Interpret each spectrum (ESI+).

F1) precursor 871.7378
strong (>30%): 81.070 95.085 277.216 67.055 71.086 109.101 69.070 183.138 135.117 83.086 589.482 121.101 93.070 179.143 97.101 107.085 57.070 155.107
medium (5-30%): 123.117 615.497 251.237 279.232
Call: Ion formula probably C55H99O7+. This ion alone may not settle the call. (p = 0.69). tR 11.1 min.
Peak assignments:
- 57.070 C4H9+
- 67.055 C5H7+
- 69.070 C5H9+
- 71.086 C5H11+
- 81.070 C6H9+
- 83.086 C6H11+
- 93.070 C7H9+
- 95.085 C7H11+
- 97.101 C7H13+
- 107.085 C8H11+
- 109.101 C8H13+
- 121.101 C9H13+
- 123.117 C9H15+
- 135.117 C10H15+
- 155.107 C9H15O2+
- 179.143 C12H19O+
- 183.138 C11H19O2+
- 251.237 C17H31O+
- 277.216 C18H29O2+
- 279.232 C18H31O2+
- 589.482 C37H65O5+
- 615.497 C39H67O5+

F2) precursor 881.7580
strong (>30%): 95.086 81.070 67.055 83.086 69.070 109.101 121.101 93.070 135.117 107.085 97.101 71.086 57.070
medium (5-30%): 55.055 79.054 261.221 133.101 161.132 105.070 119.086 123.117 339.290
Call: C55H102NaO6+; most likely C55H102O6 as [M+Na]+. No structure assigned. Likely class: Glycerolipids. (p = 0.87). tR 11.1 min.
Peak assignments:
- 55.055 C4H7+
- 57.070 C4H9+
- 67.055 C5H7+
- 69.070 C5H9+
- 71.086 C5H11+
- 79.054 C6H7+
- 81.070 C6H9+
- 83.086 C6H11+
- 93.070 C7H9+
- 95.086 C7H11+
- 97.101 C7H13+
- 105.070 C8H9+
- 107.085 C8H11+
- 109.101 C8H13+
- 119.086 C9H11+
- 121.101 C9H13+
- 123.117 C9H15+
- 133.101 C10H13+
- 135.117 C10H15+
- 161.132 C12H17+
- 261.221 C18H29O+
- 339.290 C21H39O3+

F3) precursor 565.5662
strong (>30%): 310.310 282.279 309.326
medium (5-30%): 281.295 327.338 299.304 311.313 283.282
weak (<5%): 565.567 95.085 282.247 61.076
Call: Tentatively N-[2-(hexadecanoylamino)ethyl]octadecanamide, CCCCCCCCCCCCCCCCCC(=O)NCCNC(=O)CCCCCCCCCCCCCCC or a related isomer (C36H72N2O2, [M+H]+). Likely class: Fatty Acyls. (p = 0.52). tR 11.2 min.
Structure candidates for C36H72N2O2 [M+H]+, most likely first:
- N-[2-(hexadecanoylamino)ethyl]octadecanamide, CCCCCCCCCCCCCCCCCC(=O)NCCNC(=O)CCCCCCCCCCCCCCC 0.44
- not listed 0.56
Peak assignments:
- 281.295 C18H37N2+
- 282.279 C18H36NO+
- 299.304 C18H39N2O+
- 309.326 C20H41N2+
- 310.310 C20H40NO+
- 327.338 C20H43N2O+
- 565.567 C36H73N2O2+ precursor

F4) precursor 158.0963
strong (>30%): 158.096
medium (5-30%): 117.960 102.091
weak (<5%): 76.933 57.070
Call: Reads as inorganic or metal-containing ion. This scan alone may not settle the call. (p = 0.77). tR 11.2 min.

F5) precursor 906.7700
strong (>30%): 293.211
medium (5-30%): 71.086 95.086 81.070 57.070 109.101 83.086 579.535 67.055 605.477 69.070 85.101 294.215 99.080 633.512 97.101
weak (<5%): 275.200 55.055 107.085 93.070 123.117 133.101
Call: Ion formula probably C55H104NO8+. tR 11.2 min.
Peak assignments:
- 55.055 C4H7+
- 57.070 C4H9+
- 67.055 C5H7+
- 69.070 C5H9+
- 71.086 C5H11+
- 81.070 C6H9+
- 83.086 C6H11+
- 85.101 C6H13+
- 95.086 C7H11+
- 97.101 C7H13+
- 99.080 C6H11O+
- 109.101 C8H13+
- 275.200 C18H27O2+
- 293.211 C18H29O3+
- 579.535 C37H71O4+
- 605.477 C37H65O6+
- 633.512 C39H69O6+

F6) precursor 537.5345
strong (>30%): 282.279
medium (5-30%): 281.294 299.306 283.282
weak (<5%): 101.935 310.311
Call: Tentatively N-[2-(hexadecanoylamino)ethyl]hexadecanamide, CCCCCCCCCCCCCCCC(=O)NCCNC(=O)CCCCCCCCCCCCCCC or a related isomer (C34H68N2O2, [M+H]+). Likely class: Fatty Acyls. (p = 0.51). tR 11.2 min.
Structure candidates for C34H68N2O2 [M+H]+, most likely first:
- N-[2-(hexadecanoylamino)ethyl]hexadecanamide, CCCCCCCCCCCCCCCC(=O)NCCNC(=O)CCCCCCCCCCCCCCC 0.42
- not listed 0.58
Peak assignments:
- 281.294 C18H37N2+
- 282.279 C18H36NO+
- 299.306 C18H39N2O+

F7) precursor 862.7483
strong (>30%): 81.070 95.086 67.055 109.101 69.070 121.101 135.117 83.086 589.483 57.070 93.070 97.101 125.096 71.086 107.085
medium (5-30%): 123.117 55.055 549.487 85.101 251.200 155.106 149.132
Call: C53H100NO7+; most likely C53H96O7 as [M+NH4]+. No structure assigned. (p = 0.93). tR 11.2 min.
Peak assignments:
- 55.055 C4H7+
- 57.070 C4H9+
- 67.055 C5H7+
- 69.070 C5H9+
- 71.086 C5H11+
- 81.070 C6H9+
- 83.086 C6H11+
- 85.101 C6H13+
- 93.070 C7H9+
- 95.086 C7H11+
- 97.101 C7H13+
- 107.085 C8H11+
- 109.101 C8H13+
- 121.101 C9H13+
- 123.117 C9H15+
- 125.096 C8H13O+
- 135.117 C10H15+
- 149.132 C11H17+
- 155.106 C9H15O2+
- 251.200 C16H27O2+
- 549.487 C35H65O4+
- 589.483 C37H65O5+

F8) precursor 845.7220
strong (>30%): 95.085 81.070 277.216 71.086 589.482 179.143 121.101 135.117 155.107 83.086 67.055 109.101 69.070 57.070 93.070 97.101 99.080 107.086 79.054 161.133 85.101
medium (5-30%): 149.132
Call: Ion formula probably C53H97O7+. tR 11.2 min.
Peak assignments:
- 57.070 C4H9+
- 67.055 C5H7+
- 69.070 C5H9+
- 71.086 C5H11+
- 79.054 C6H7+
- 81.070 C6H9+
- 83.086 C6H11+
- 85.101 C6H13+
- 93.070 C7H9+
- 95.085 C7H11+
- 97.101 C7H13+
- 99.080 C6H11O+
- 107.086 C8H11+
- 109.101 C8H13+
- 121.101 C9H13+
- 135.117 C10H15+
- 149.132 C11H17+
- 155.107 C9H15O2+
- 161.133 C12H17+
- 179.143 C12H19O+
- 277.216 C18H29O2+
- 589.482 C37H65O5+

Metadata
Mass spectrometer: Q Exactive
Study design: Mice received a single intraperitoneal dose of ampicillin, vancomycin or PBS control, and organs were sampled 1 or 6 days later. This dataset holds non-gut and urogenital organ samples, analysed by untargeted LC-MS/MS to see how antibiotics change the metabolome across the body.
Run type: blank
Project: ABX 3D Mouse Plates 22-28
